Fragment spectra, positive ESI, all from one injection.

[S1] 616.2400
strong (>30%): 436.1759 [C25H26NO6+] 616.2393 [C31H38NO12+ precursor]
medium (5-30%): 321.1133 [C20H17O4+] 334.0505 424.1751 [C24H26NO6+] 454.1850 [C22H30O10+•] 598.2325 [C31H36NO11+ (H2O lost)]
weak (<5%): 82.9311 323.1296 [C20H19O4+] 421.6840
Interpretation: Best ion formula, uncertain: C31H38NO12+. Confidence 0.83. Eluted at 226 s.

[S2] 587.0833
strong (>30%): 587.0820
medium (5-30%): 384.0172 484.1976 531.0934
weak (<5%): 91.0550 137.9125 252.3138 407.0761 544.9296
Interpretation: Best ion formula, uncertain: C30H19O13+. A better scan would help confirm this. Eluted at 233 s.

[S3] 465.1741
strong (>30%): 303.1205 [C15H20NaO5+] 465.1730 [C21H30NaO10+ precursor]
medium (5-30%): 303.0500 334.0471
weak (<5%): 185.0421 [C6H10NaO5+]
Interpretation: Best ion formula, uncertain: C21H30NaO10+. A better scan would help confirm this. Confidence 0.72. Eluted at 237 s.

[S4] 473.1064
strong (>30%): 311.0529 [C15H12NaO6+] 473.1067 [C21H22NaO11+ precursor]
medium (5-30%): 185.0417 [C6H10NaO5+] 334.0064
weak (<5%): 86.0971 271.0827 [C12H15O7+] 271.1101 [C18H16NaO+] 334.0440 334.0660 421.6831
Interpretation: Best ion formula, uncertain: C21H22NaO11+. Confidence 0.71. Eluted at 244 s.

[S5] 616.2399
strong (>30%): 436.1762 [C25H26NO6+] 454.1869 [C25H28NO7+] 616.2396 [C31H38NO12+ precursor]
medium (5-30%): 137.0598 [C8H9O2+] 321.1137 [C20H17O4+] 323.1280 [C20H19O4+] 333.9857 334.0233 424.1749 [C24H26NO6+]
weak (<5%): 289.0869 [C19H13O3+]
Interpretation: Best ion formula, uncertain: C31H38NO12+. Confidence 0.83. Eluted at 247 s.

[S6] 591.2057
strong (>30%): 591.2050 [C27H36NaO13+ precursor]
medium (5-30%): 232.0712 [C11H13NaO4+•] 351.1050 [C15H20NaO8+] 365.1202 [C16H22NaO8+] 429.1510
weak (<5%): 186.1252 219.0629 [C10H12NaO4+] 337.0888 [C14H18NaO8+] 363.1062 [C16H20NaO8+] 381.1151 [C16H22NaO9+]
Interpretation: Tentatively Citrusin B, COc1cc(C(O)C(CO)Oc2c(OC)cc(C=CCO)cc2OC)ccc1OC1OC(CO)C(O)C(O)C1O or a related isomer (C27H36O13, [M+Na]+). Likely class: Lignan glycosides. Confidence 0.60. Eluted at 248 s.
Ranked candidates for C27H36O13 [M+Na]+: Citrusin B, COc1cc(C(O)C(CO)Oc2c(OC)cc(C=CCO)cc2OC)ccc1OC1OC(CO)C(O)C(O)C1O: 60% | none of these: 40%

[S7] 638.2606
strong (>30%): 458.1961 [C28H28NO5+] 638.2599 [C34H40NO11+ precursor]
medium (5-30%): 403.1547 [C25H23O5+] 446.1961 [C27H28NO5+] 476.2067 [C28H30NO6+] 620.2492 [C34H38NO10+ (H2O lost)]
weak (<5%): 174.0913 [C11H12NO+] 333.9294 338.1389 [C20H20NO4+] 608.2521 [C33H38NO10+ (CH2O lost)]
Interpretation: Best ion formula, uncertain: C34H40NO11+. Confidence 0.58. Eluted at 248 s.

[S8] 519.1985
strong (>30%): 204.0658 [C11H10NO3+]
medium (5-30%): 166.0868 [C9H12NO2+] 299.0623 333.9973 357.1432 [C16H23NO8+•]
Interpretation: Best ion formula, uncertain: C25H31N2O10+. Another ion of the same compound would help confirm this. Confidence 0.68. Eluted at 249 s.

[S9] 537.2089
strong (>30%): 204.0658 [C11H10NO3+] 301.1183 [C16H17N2O4+] 343.1293 [C18H19N2O5+]
medium (5-30%): 166.0865 [C9H12NO2+] 273.1234 [C15H17N2O3+] 300.0620 325.1184 [C18H17N2O4+] 357.1435 [C16H23NO8+•]
weak (<5%): 429.0354
Interpretation: Best ion formula, uncertain: C25H33N2O11+. Confidence 0.70. Eluted at 249 s.

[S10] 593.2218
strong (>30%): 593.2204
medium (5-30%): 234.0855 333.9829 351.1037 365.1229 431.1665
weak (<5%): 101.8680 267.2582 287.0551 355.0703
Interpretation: Best ion formula, uncertain: C27H38NaO13+. Eluted at 250 s.

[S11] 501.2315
strong (>30%): 501.2310 [C22H38NaO11+ precursor]
medium (5-30%): 317.0857 [C11H18NaO9+] 347.0950 [C12H20NaO10+] 349.1105 [C12H22NaO10+]
weak (<5%): 290.7531 333.9767 334.0111 334.0680 361.8384 399.7110
Interpretation: Best ion formula, uncertain: C22H38NaO11+. Confidence 0.77. Eluted at 255 s.

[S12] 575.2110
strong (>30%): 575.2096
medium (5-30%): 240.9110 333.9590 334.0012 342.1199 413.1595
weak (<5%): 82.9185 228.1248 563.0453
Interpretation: Composition C27H36NaO12+; not identified further. A better scan would help confirm this. Eluted at 269 s.

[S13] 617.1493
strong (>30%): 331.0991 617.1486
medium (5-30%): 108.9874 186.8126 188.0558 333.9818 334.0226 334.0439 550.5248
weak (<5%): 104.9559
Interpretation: Composition C27H30NaO15+; not identified further. A better scan would help confirm this. Eluted at 272 s.

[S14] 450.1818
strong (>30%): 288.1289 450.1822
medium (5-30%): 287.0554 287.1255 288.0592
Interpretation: Best ion formula, uncertain: C21H30NaO9+. The selected precursor is its M+1 isotope peak. Eluted at 277 s.

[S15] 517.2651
strong (>30%): 191.1432 [C13H19O+] 209.1538 [C13H21O2+]
medium (5-30%): 85.0290 [C4H5O2+] 133.1014 [C10H13+] 137.0959 [C9H13O+] 151.1117 [C10H15O+] 341.0721 371.2045
Interpretation: Tentatively Eriojaposide B, CC1=CC(=O)CC(C)(C)C1C=CC(C)OC1OC(COC2OC(C)C(O)C(O)C2O)C(O)C(O)C1O or a related isomer (C25H40O11, [M+H]+). Likely class: Fatty Acyls. Confidence 0.51. Eluted at 278 s.

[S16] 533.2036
strong (>30%): 167.0704 [C9H11O3+] 175.0758 [C11H11O2+] 353.1391 [C21H21O5+]
medium (5-30%): 187.0757 [C12H11O2+] 191.0704 [C11H11O3+] 193.0864 [C11H13O3+] 309.1126 [C19H17O4+] 321.1132 [C20H17O4+] 333.9935 341.1381 [C20H21O5+]
Interpretation: Tentatively COc1cc(C2Oc3c(OC)cc(C=CCO)cc3C2COC2OC(CO)C(O)C(O)C2O)cc(OC)c1O or a related isomer (C27H34O12, [M+H-H2O]+). Likely class: 2-arylbenzofuran flavonoids. Confidence 0.51. Eluted at 280 s.

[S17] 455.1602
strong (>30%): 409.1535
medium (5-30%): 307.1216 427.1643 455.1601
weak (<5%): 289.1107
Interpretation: Formula candidates: C19H27N4O7S+, score 0.23. Eluted at 281 s.

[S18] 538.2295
strong (>30%): 137.0599 [C8H9O2+] 175.0755 [C11H11O2+] 311.1276 [C19H19O4+]
medium (5-30%): 161.0599 [C10H9O2+] 163.0757 [C10H11O2+] 193.0860 [C11H13O3+] 279.1025 [C18H15O3+] 291.1019 [C19H15O3+] 323.1272 334.0069
Interpretation: Tentatively COc1cc(C2Oc3c(OC)cc(C=CCO)cc3C2COC2OC(CO)C(O)C(O)C2O)ccc1O or a related isomer (C26H32O11, [M+NH4]+). Likely class: 2-arylbenzofuran flavonoids. Confidence 0.52. Eluted at 284 s.
Ranked candidates for C26H32O11 [M+NH4]+: Dehydrodiconiferyl alcohol 4-O-beta-D-glucopyranoside, COc1cc(C2Oc3c(OC)cc(C=CCO)cc3C2CO)ccc1OC1OC(CO)C(O)C(O)C1O: 30% | COc1cc(C2Oc3c(OC)cc(C=CCO)cc3C2COC2OC(CO)C(O)C(O)C2O)ccc1O: 5% | COc1cc(C2Oc3c(OC)cc(C=CCOC4OC(CO)C(O)C(O)C4O)cc3C2CO)ccc1O: 5% | none of these: 60%

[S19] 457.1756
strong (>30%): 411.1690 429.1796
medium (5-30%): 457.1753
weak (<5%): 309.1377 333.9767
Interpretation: Formula candidates: C19H29N4O7S+, score 0.35. Eluted at 289 s.

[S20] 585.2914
strong (>30%): 349.1106 [C12H22NaO10+] 585.2870 [C27H46NaO12+ precursor]
medium (5-30%): 347.0942 [C12H20NaO10+]
weak (<5%): 259.1654 261.1804 333.9257 333.9627 334.0273 419.2089 523.4764
Interpretation: Ion C27H46NaO12+, likely [M+Na]+ of C27H46O12; structure open. A better scan would help confirm this. Confidence 0.81. Eluted at 291 s.

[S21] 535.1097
strong (>30%): 287.0551 [C15H11O6+]
medium (5-30%): 85.0291 [C4H5O2+] 109.0288 [C6H5O2+] 127.0391 [C6H7O3+] 159.0293 [C6H7O5+] 333.9791
Interpretation: Likely UNII-Y21Y84KXUM, O=C(O)CC(=O)OCC1OC(Oc2c(-c3ccc(O)cc3)oc3cc(O)cc(O)c3c2=O)C(O)C(O)C1O or a close isomer (C24H22O14, [M+H]+). Likely class: Flavonoids. Confidence 0.74. Eluted at 302 s.
Ranked candidates for C24H22O14 [M+H]+: UNII-Y21Y84KXUM, O=C(O)CC(=O)OCC1OC(Oc2c(-c3ccc(O)cc3)oc3cc(O)cc(O)c3c2=O)C(O)C(O)C1O: 74% | none of these: 26%

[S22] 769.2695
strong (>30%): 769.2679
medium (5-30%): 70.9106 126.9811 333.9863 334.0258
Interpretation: Composition C37H46NaO16+; not identified further. A better scan would help confirm this. Eluted at 307 s.

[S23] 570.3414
strong (>30%): 104.1076 [C5H14NO+] 184.0737 [C5H15NO4P+]
medium (5-30%): 265.0228 412.2096 [C17H35NO8P+] 516.3043 534.3199 [C26H49NO8P+ (2 H2O lost)] 552.3307 [C26H51NO9P+ (H2O lost)] 570.3384 [C26H53NO10P+ precursor]
weak (<5%): 209.9895 404.2223
Interpretation: Tentatively the lipid LPC 18:1;O3 (C26H52NO10P, [M+H]+). Confidence 0.93. Eluted at 311 s.

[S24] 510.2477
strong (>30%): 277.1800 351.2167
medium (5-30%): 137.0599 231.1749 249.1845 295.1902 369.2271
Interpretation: Formula candidates: C29H36NO7+, score 0.14. Eluted at 328 s.

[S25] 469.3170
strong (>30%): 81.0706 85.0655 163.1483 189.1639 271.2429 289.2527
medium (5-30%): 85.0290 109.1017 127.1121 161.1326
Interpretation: Mass differences fit C6H12O6 to 289.2527. Formula candidates: C26H45O7+, score 0.84. The first would be C26H44O7 as [M+H]+. Assuming C26H45O7+: assigned ions: 289.2527 C20H33O+, 271.2429 C20H31+, 189.1639 C14H21+, 163.1483 C12H19+, 161.1326 C12H17+, 127.1121 C8H15O+, 109.1017 C8H13+, 85.0655 C5H9O+, 85.0290 C4H5O2+, 81.0706 C6H9+. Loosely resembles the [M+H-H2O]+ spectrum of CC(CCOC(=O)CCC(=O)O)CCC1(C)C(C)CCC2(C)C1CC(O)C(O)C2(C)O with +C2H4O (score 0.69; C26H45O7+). Eluted at 332 s.

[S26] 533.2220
strong (>30%): 371.1680 [C16H28NaO8+] 533.2211 [C22H38NaO13+ precursor]
medium (5-30%): 185.0419 [C6H10NaO5+] 203.0531 [C6H12NaO6+] 249.0291 269.1002 [C11H18NaO6+] 277.0234 291.0396 334.0481
weak (<5%): 397.0646
Interpretation: Ion C22H38NaO13+, likely [M+Na]+ of C22H38O13; structure open. A better scan would help confirm this. Confidence 0.80. Eluted at 333 s.

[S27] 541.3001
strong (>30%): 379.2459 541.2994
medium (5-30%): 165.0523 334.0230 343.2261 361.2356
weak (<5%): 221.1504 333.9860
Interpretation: Mass differences fit C6H10O5 to 379.2459, C6H12O6 to 361.2356. Eluted at 339 s.

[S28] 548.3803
strong (>30%): 85.0655 [C5H9O+] 129.0913 [C7H13O2+] 161.1327 [C12H17+]
medium (5-30%): 109.1017 [C8H13+] 111.0808 [C7H11O+] 119.0858 [C9H11+] 121.1015 [C9H13+] 179.1435 [C12H19O+] 197.1537 [C12H21O2+] 507.2950
Interpretation: Best ion formula, uncertain: C28H54NO9+. Confidence 0.63. Eluted at 344 s.

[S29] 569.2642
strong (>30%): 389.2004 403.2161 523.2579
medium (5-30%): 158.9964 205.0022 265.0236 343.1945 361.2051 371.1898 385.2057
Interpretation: Mass differences fit CH2O2 to 523.2579, C6H12O6 to 389.2004. Formula candidates: C26H41N4O8S+, score 0.11. Eluted at 348 s.

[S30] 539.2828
strong (>30%): 377.2299 [C20H34NaO5+] 539.2833 [C26H44NaO10+ precursor]
medium (5-30%): 359.1669 359.2196 [C20H32NaO4+]
weak (<5%): 219.1356 [C12H20NaO2+] 327.1052 [C13H20NaO8+] 334.0400 334.0729 341.2061 361.1769
Interpretation: Ion C26H44NaO10+, likely [M+Na]+ of C26H44O10; structure open. A better scan would help confirm this. Confidence 0.86. Eluted at 349 s.

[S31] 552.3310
strong (>30%): 104.1074 [C5H14NO+] 184.0735 [C5H15NO4P+]
medium (5-30%): 86.0969 [C5H12N+] 334.1508 452.2425 [C20H39NO8P+] 534.3192 [C26H49NO8P+ (H2O lost)] 552.3292 [C26H51NO9P+ precursor]
weak (<5%): 334.1055
Interpretation: Tentatively the lipid LPC 18:2;O2 (C26H50NO9P, [M+H]+). Confidence 0.90. Eluted at 372 s.

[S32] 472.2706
strong (>30%): 86.0970 [C5H12N+] 472.2700 [C27H38NO6+ precursor]
medium (5-30%): 191.1067 [C12H15O2+]
Interpretation: Ion C27H38NO6+, likely [M+H]+ of C27H37NO6; structure open. A better scan would help confirm this. Confidence 0.79. Eluted at 372 s.

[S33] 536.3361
strong (>30%): 104.1075 [C5H14NO+] 184.0736 [C5H15NO4P+] 518.3248 [C26H49NO7P+ (H2O lost)]
medium (5-30%): 299.0617 500.3110
weak (<5%): 511.2071 522.4182
Interpretation: Tentatively the lipid LPC 18:2;O (C26H50NO8P, [M+H]+). Confidence 0.92. Eluted at 409 s.

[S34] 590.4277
strong (>30%): 89.0603 133.0861 177.1123 291.2315 [C19H31O2+]
medium (5-30%): 71.0863 [C5H11+] 85.1019 [C6H13+] 165.0911 [C10H13O2+] 247.2056 [C17H27O+] 334.2594 [C17H36NO5+] 573.4000 [C31H57O9+ (NH3 lost)]
Interpretation: Tentatively CCCCCCCCCc1ccc(OCCOCCOCCOCCOCCOCCOCCOCCO)cc1 or a related isomer (C31H56O9, [M+NH4]+). Likely class: Phenol ethers. Confidence 0.52. Eluted at 419 s.
Ranked candidates for C31H56O9 [M+NH4]+: CCCCCCCCCc1ccc(OCCOCCOCCOCCOCCOCCOCCOCCO)cc1: 30% | CCCCCCC(C)(C)c1ccc(OCCOCCOCCOCCOCCOCCOCCOCCO)cc1: 20% | none of these: 50%

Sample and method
Organism or sample type: Nicotiana tabacum
Mass spectrometer: Orbitrap Fusion
Setting: botanical garden, adult live plants
Material: flower
Title: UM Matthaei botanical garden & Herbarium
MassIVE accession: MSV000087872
